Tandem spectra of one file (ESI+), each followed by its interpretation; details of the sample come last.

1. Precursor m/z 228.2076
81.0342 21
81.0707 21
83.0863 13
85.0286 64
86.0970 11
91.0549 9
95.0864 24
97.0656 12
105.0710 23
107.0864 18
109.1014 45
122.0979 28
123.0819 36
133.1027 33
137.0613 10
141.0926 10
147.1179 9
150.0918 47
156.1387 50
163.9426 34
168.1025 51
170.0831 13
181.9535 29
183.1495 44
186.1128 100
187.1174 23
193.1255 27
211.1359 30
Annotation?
Ion formula probably C12H26N3O+. This scan alone may not settle the call. Eluted at 3.0 min.

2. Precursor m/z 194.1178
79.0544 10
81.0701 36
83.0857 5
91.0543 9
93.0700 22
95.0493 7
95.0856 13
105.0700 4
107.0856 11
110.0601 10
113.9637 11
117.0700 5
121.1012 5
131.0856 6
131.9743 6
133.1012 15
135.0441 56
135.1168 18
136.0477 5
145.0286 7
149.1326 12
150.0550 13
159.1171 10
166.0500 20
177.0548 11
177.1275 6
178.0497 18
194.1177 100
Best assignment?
Ion C11H16NO2+, likely [M+H]+ of C11H15NO2; structure open. (p = 0.74). Eluted at 2.7 min.
Peak formulas, by exact mass: 79.0544 C6H7+; 81.0701 C6H9+; 83.0857 C6H11+; 91.0543 C7H7+; 93.0700 C7H9+; 95.0493 C6H7O+ (C5H9NO lost); 95.0856 C7H11+ (C4H5NO2 lost); 105.0700 C8H9+ (C3H7NO2 lost); 107.0856 C8H11+ (C3H5NO2 lost); 110.0601 C6H8NO+ (C5H8O lost); 117.0700 C9H9+ (C2H7NO2 lost); 121.1012 C9H13+ (C2H3NO2 lost); 131.0856 C10H11+ (CH5NO2 lost); 133.1012 C10H13+ (CH3NO2 lost); 135.0441 C8H7O2+ (C3H9N lost); 135.1168 C10H15+ (CHNO2 lost); 150.0550 C8H8NO2+ (C3H8 lost); 194.1177 C11H16NO2+ precursor

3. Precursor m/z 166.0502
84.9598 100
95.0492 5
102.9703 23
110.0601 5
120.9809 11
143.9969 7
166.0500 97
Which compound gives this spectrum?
Reads as calcium adduct ion (CaC2H12N3O3+). (p = 0.59). Eluted at 2.7 min.

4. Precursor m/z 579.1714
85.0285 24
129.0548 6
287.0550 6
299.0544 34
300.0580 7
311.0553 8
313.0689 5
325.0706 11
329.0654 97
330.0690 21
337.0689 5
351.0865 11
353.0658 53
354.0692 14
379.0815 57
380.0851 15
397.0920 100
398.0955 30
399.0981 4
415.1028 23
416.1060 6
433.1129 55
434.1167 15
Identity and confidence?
[M+H]+ of C27H30O14; a weak lead is CC1OC(OC2C(c3c(O)cc4oc(-c5ccc(O)c(O)c5)cc(=O)c4c3O)OC(C)C(O)C2O)C(O)C(O)C1O or something close to it. (p = 0.51). Eluted at 2.7 min.
Peak formulas, by exact mass: 85.0285 C4H5O2+; 129.0548 C6H9O3+; 287.0550 C15H11O6+; 299.0544 C16H11O6+; 311.0553 C17H11O6+; 313.0689 C17H13O6+; 325.0706 C18H13O6+; 329.0654 C17H13O7+; 337.0689 C19H13O6+; 351.0865 C20H15O6+; 353.0658 C19H13O7+; 397.0920 C21H17O8+; 415.1028 C21H19O9+; 433.1129 C21H21O10+
Candidates for C27H30O14 [M+H]+, with the chance of each: CC1OC(OC2C(c3c(O)cc4oc(-c5ccc(O)c(O)c5)cc(=O)c4c3O)OC(C)C(O)C2O)C(O)C(O)C1O (0.11); other (0.89)

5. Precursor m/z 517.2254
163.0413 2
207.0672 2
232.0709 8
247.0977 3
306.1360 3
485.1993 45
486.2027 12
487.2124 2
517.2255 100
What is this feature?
Ion C22H38NaO12+, likely [M+Na]+ of C22H38O12; structure open. (p = 0.85). Eluted at 2.8 min.
Peak formulas, by exact mass: 247.0977 C14H15O4+; 485.1993 C21H34NaO11+ (CH4O lost); 487.2124 C21H36NaO11+ (CH2O lost); 517.2255 C22H38NaO12+ precursor

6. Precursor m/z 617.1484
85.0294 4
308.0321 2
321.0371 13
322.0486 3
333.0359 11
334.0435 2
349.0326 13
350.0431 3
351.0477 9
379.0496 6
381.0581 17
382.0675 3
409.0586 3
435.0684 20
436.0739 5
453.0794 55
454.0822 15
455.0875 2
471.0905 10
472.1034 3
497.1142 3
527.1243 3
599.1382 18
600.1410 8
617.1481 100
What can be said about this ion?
[M+Na]+ of C27H30O15; probably 2''-O-rhamnosylisoorietin, CC1OC(OC2C(c3c(O)cc4oc(-c5ccc(O)c(O)c5)cc(=O)c4c3O)OC(CO)C(O)C2O)C(O)C(O)C1O or a near isomer. (p = 0.85). Eluted at 2.8 min.
Peak formulas, by exact mass: 85.0294 C4H5O2+; 321.0371 C16H10NaO6+; 333.0359 C17H10NaO6+; 349.0326 C17H10NaO7+; 351.0477 C17H12NaO7+; 381.0581 C18H14NaO8+; 409.0586 C12H18NaO14+; 435.0684 C21H16NaO9+; 453.0794 C21H18NaO10+; 471.0905 C21H20NaO11+; 599.1382 C27H28NaO14+ (H2O lost); 617.1481 C27H30NaO15+ precursor
Candidates for C27H30O15 [M+Na]+, with the chance of each: 2''-O-rhamnosylisoorietin, CC1OC(OC2C(c3c(O)cc4oc(-c5ccc(O)c(O)c5)cc(=O)c4c3O)OC(CO)C(O)C2O)C(O)C(O)C1O (0.33); Orientin 2''-O-rhamnoside, CC1OC(OC2C(c3c(O)cc(O)c4c(=O)cc(-c5ccc(O)c(O)c5)oc34)OC(CO)C(O)C2O)C(O)C(O)C1O (0.04); other (0.63)

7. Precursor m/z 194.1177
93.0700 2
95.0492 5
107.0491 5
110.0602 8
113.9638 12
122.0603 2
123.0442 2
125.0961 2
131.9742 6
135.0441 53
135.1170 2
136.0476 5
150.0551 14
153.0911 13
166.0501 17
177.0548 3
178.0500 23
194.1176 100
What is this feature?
Ion C11H16NO2+, likely [M+H]+ of C11H15NO2; structure open. (p = 0.72). Eluted at 2.8 min.
Peak formulas, by exact mass: 93.0700 C7H9+; 95.0492 C6H7O+ (C5H9NO lost); 107.0491 C7H7O+ (C4H9NO lost); 110.0602 C6H8NO+ (C5H8O lost); 122.0603 C7H8NO+ (C4H8O lost); 123.0442 C7H7O2+ (C4H9N lost); 125.0961 C8H13O+ (C3H3NO lost); 135.0441 C8H7O2+ (C3H9N lost); 135.1170 C10H15+ (CHNO2 lost); 150.0551 C8H8NO2+ (C3H8 lost); 153.0911 C9H13O2+ (C2H3N lost); 194.1176 C11H16NO2+ precursor

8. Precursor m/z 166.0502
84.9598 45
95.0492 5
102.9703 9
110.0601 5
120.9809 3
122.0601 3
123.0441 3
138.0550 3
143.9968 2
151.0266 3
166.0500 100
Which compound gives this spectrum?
Composition C8H8NO3+; not identified further. May be an in-source fragment. Eluted at 2.6 min.

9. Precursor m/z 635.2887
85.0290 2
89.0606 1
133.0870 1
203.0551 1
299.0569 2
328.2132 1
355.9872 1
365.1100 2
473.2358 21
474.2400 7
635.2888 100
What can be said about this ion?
Ion C27H48NaO15+, likely [M+Na]+ of C27H48O15; structure open. This ion alone may not settle the call. (p = 0.77). Eluted at 2.9 min.
Peak formulas, by exact mass: 85.0290 C4H5O2+; 89.0606 C4H9O2+; 133.0870 C6H13O3+; 203.0551 C8H11O6+; 365.1100 C14H21O11+; 473.2358 C21H38NaO10+; 635.2888 C27H48NaO15+ precursor

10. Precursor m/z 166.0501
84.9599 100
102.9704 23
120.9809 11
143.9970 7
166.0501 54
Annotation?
Reads as calcium adduct ion (CaC2H12N3O3+). (p = 0.59). Eluted at 2.9 min.

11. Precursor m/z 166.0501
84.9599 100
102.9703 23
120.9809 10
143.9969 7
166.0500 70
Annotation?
Reads as calcium adduct ion (CaC2H12N3O3+). (p = 0.59). Eluted at 2.8 min.

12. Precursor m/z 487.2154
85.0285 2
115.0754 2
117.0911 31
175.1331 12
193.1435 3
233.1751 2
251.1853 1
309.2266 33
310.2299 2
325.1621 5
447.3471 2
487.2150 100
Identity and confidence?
Ion formula probably C21H36NaO11+. (p = 0.75). Eluted at 2.5 min.
Peak formulas, by exact mass: 85.0285 C4H5O2+; 115.0754 C6H11O2+; 117.0911 C6H13O2+; 175.1331 C9H19O3+; 193.1435 C9H21O4+; 233.1751 C12H25O4+; 251.1853 C12H27O5+; 309.2266 C15H33O6+; 325.1621 C15H26NaO6+; 487.2150 C21H36NaO11+ precursor

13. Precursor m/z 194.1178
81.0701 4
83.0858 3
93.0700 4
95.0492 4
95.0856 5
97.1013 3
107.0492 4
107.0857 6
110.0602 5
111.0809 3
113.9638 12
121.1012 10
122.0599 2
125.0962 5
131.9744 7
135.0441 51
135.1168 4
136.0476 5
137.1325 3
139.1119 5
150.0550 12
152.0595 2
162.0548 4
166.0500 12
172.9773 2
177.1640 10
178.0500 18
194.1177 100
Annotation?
Ion formula probably C11H16NO2+. (p = 0.79). Eluted at 3.0 min.
Peak formulas, by exact mass: 81.0701 C6H9+; 83.0858 C6H11+; 93.0700 C7H9+; 95.0492 C6H7O+ (C5H9NO lost); 95.0856 C7H11+ (C4H5NO2 lost); 97.1013 C7H13+ (C4H3NO2 lost); 107.0492 C7H7O+ (C4H9NO lost); 107.0857 C8H11+ (C3H5NO2 lost); 110.0602 C6H8NO+ (C5H8O lost); 111.0809 C7H11O+ (C4H5NO lost); 121.1012 C9H13+ (C2H3NO2 lost); 122.0599 C7H8NO+ (C4H8O lost); 125.0962 C8H13O+ (C3H3NO lost); 135.0441 C8H7O2+ (C3H9N lost); 135.1168 C10H15+ (CHNO2 lost); 139.1119 C9H15O+ (C2HNO lost); 150.0550 C8H8NO2+ (C3H8 lost); 194.1177 C11H16NO2+ precursor

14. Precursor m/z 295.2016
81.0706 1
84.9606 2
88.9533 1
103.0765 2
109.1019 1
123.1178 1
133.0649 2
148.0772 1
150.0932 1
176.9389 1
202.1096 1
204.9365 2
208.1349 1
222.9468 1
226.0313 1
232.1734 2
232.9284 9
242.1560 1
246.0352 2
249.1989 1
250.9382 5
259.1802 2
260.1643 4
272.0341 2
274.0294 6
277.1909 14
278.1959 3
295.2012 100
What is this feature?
Neutral losses: H2O to 277.1909, H2O + NH3 to 260.1643, 2 H2O to 259.1802. Eluted at 2.5 min.

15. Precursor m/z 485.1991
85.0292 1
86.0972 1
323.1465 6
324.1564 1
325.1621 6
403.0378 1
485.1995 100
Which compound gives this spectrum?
Neutral losses: C6H10O5 to 323.1465. Small ions: 86.0972 C5H12N+, 85.0292 C4H5O2+. Formula candidates: C18H33N2O13+ (score 0.12, explains 92%). Eluted at 2.8 min.

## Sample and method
Source: Zea mays with Bacillus subtilis
Acquired on: Q-Exactive
Preparation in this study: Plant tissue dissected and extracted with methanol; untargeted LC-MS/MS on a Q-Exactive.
Treatment: Bacillus subtilis inoculation
Material: corn plant tissue
Extract: methanol
Dataset: Corn-Bacillus Interaction V
